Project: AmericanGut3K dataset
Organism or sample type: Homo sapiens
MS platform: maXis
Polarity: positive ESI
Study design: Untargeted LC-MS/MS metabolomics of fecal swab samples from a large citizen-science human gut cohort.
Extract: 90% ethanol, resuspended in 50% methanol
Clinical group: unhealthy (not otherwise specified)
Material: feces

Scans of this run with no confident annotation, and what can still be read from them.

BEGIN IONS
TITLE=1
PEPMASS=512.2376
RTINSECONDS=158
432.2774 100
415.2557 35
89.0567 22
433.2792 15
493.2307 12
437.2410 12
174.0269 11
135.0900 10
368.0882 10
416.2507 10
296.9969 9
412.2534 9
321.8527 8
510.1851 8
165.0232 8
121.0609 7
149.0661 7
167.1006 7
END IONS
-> Best ion formula, uncertain: C18H42NO13S+. This scan alone may not settle the call.

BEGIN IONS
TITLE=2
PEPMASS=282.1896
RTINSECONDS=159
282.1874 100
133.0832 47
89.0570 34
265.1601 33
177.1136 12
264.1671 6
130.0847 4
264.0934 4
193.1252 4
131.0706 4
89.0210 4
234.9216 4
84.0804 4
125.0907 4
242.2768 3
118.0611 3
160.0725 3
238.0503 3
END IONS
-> Low-mass fragments fit 84.0804 C5H10N+.

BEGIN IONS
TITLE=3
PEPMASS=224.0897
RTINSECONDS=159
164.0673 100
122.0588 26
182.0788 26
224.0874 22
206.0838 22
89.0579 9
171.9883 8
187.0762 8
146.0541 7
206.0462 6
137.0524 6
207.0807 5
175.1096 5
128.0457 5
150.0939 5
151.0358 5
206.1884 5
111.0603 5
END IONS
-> Mass differences fit C2H2O to 182.0788, C2H4O2 to 164.0673.

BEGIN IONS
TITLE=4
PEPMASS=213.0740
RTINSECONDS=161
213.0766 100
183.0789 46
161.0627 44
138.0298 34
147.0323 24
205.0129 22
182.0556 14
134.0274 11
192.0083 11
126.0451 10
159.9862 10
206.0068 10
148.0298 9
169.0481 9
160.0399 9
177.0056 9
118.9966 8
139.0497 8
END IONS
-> Low-mass fragments fit 139.0497 C6H7N2O2+.

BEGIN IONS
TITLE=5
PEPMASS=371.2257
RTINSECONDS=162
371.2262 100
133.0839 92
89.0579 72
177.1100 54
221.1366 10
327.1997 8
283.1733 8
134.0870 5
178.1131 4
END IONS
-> The ion is C16H35O9+. This scan alone may not settle the call. Much of the strong signal is not assigned to this ion.

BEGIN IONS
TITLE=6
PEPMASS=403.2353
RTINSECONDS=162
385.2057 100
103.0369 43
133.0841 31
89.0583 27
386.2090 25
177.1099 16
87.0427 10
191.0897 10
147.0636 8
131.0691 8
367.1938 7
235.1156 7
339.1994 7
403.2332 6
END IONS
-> Probably not a sample metabolite as such: magnesium adduct ion, MgC14H36N4O6Na+.

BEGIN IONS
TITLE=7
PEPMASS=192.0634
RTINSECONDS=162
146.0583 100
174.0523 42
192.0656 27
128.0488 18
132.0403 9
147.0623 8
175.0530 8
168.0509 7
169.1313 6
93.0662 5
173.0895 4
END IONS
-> Mass differences fit H2O to 174.0523, CH2O2 to 146.0583. Low-mass fragments fit 128.0488 C9H6N+.

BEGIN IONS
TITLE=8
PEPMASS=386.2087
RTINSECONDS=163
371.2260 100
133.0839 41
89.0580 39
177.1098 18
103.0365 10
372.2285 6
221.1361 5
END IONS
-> Probably not a sample metabolite as such: magnesium adduct ion, MgC13H34N2O9+.

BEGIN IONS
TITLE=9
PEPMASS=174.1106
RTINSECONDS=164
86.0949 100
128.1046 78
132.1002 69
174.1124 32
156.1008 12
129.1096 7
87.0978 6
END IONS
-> Mass differences fit H2O to 156.1008, C2H2O to 132.1002, CH2O2 to 128.1046.

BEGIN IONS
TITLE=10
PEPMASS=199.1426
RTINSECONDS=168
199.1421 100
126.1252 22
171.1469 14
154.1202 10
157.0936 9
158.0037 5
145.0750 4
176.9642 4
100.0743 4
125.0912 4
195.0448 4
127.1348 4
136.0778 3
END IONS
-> Mass differences fit CO to 171.1469, CH3NO to 154.1202.

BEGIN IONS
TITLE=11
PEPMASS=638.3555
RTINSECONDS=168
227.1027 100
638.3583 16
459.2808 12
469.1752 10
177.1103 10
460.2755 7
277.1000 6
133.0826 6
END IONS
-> Best ion formula, uncertain: C26H56NO16+. This scan alone may not settle the call. Much of the strong signal is not assigned to this ion.

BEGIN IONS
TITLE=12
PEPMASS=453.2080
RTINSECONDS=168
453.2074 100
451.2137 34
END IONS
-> Best ion formula, uncertain: C24H31F2O6+. This scan alone may not settle the call.

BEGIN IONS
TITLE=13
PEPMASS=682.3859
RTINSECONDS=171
682.3848 100 C28H60NO17+ precursor
503.3047 77 C22H47O12+ loss of C6H13NO5
133.0832 48
204.0856 40 C8H14NO5+
89.0586 28 C4H9O2+
459.2784 22 C20H43O11+
186.0734 20
177.1125 20
504.3098 18
662.3598 14
525.2823 10
126.0499 10
460.2838 10
569.3115 8
415.2565 8
221.1304 8
138.0493 6
205.0870 6
END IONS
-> The ion is C28H60NO17+. Class: Organooxygen compounds. This scan alone may not settle the call.

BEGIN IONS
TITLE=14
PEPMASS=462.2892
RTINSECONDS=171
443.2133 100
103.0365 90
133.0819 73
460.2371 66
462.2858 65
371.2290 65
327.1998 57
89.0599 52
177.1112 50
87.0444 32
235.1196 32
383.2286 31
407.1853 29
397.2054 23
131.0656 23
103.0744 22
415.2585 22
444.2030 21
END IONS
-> Low-mass fragments fit 89.0599 C4H9O2+, 87.0444 C4H7O2+.

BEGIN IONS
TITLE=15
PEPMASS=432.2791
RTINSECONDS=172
415.2517 100 C18H39O10+ loss of NH3
432.2795 44 C18H42NO10+ precursor
89.0578 35
133.0841 30
177.1087 18
416.2566 15
327.1966 6
87.0407 5
221.1363 4
END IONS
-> Best ion formula, uncertain: C18H42NO10+. Another ion of the same compound would help confirm this.

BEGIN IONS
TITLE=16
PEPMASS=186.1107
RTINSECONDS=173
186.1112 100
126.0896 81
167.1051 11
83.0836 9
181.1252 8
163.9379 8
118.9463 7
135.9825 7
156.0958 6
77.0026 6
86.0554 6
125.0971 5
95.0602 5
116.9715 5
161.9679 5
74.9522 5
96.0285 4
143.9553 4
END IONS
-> Mass differences fit C2H4O2 to 126.0896.

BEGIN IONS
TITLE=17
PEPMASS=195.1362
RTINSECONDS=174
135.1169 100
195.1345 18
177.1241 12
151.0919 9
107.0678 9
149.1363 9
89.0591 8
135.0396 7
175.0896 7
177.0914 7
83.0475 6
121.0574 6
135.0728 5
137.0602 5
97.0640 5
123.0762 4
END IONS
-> Low-mass fragments fit 135.1169 C10H15+, 89.0591 C4H9O2+.

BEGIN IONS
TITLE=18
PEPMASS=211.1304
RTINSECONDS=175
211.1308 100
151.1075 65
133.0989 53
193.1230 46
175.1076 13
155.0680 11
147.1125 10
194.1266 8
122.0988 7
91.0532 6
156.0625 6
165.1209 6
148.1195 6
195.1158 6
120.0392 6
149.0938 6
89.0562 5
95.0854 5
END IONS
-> Mass differences fit C4H8 to 155.0680. Low-mass fragments fit 147.1125 C6H15N2O2+.

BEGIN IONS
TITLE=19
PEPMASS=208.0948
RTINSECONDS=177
120.0794 100
166.0849 97 C9H12NO2+ loss of H3NaO
162.0892 28 C8H13NNaO+ loss of CH2O2
208.0959 22 C9H15NNaO3+ precursor
148.0730 20 C7H11NNaO+ loss of C2H4O2
149.0664 5
90.9744 5
121.0834 5
85.0636 4 C5H9O+ loss of C4H6NNaO2
189.0965 4
103.0518 4
132.0621 4
149.0978 4
END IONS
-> C9H15NNaO3+; most likely C9H15NO3 as [M+Na]+. No structure assigned. Another ion of the same compound would help confirm this.

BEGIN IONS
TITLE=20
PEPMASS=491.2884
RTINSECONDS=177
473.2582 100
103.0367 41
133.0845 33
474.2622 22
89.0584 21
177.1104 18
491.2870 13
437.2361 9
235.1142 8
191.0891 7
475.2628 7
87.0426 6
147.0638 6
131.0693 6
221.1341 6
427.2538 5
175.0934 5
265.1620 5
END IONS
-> Best ion formula, uncertain: C28H44O5P+. The call may need more than this one scan.

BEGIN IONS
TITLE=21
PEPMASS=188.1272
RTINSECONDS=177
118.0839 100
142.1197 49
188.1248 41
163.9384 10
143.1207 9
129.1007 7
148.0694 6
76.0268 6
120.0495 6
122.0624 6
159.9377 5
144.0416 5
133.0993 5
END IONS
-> The ion is C9H18NO3+. This scan alone may not settle the call. Much of the strong signal is not assigned to this ion.

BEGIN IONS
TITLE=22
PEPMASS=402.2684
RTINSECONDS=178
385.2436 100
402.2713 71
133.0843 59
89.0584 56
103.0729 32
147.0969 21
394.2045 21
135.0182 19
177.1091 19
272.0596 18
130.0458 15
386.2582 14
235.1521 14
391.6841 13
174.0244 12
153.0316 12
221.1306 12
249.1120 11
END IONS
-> Likely COCCOCCOCCOCCOCCOCCOCCOCCO (C17H36O9, [M+NH4]+).

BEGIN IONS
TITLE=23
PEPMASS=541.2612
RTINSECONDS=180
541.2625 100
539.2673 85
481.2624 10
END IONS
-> Best ion formula, uncertain: C22H46KO12+. This scan alone may not settle the call.

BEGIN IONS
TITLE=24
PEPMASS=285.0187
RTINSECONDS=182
156.0095 100 C4H4N4OS+•
285.0194 50 C10H10ClN4O2S+ precursor
92.0480 19
108.0428 14 C4H4N4+•
END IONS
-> [M+H]+ of C10H9ClN4O2S; probably Sulfachloropyridazine, Nc1ccc(S(=O)(=O)Nc2ccc(Cl)nn2)cc1 or a near isomer. Class: Benzene and substituted derivatives. This scan alone may not settle the call.
Ranked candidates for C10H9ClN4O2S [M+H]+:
Sulfaclozine, Nc1ccc(S(=O)(=O)Nc2cncc(Cl)n2)cc1 0.30
Sulfachloropyridazine, Nc1ccc(S(=O)(=O)Nc2ccc(Cl)nn2)cc1 0.23
other 0.47

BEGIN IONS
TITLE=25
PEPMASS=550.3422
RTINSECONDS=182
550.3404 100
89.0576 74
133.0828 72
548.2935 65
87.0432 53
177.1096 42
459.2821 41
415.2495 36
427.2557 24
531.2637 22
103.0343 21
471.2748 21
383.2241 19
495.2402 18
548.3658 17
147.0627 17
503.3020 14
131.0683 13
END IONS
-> The ion is C23H52NO13+. This scan alone may not settle the call. Much of the strong signal is not assigned to this ion.
